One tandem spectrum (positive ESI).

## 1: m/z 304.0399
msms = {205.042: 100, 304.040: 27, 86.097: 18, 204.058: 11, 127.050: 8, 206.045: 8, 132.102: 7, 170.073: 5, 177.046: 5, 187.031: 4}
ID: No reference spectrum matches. Formula candidates: C12H15ClNO4S+, score 0.10. Small ions: 86.097 C5H12N+. Retention 35 s.

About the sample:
Source: Rattus norvegicus
Acquired on: maXis
Method: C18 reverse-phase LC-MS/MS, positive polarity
Material: feces
Dataset: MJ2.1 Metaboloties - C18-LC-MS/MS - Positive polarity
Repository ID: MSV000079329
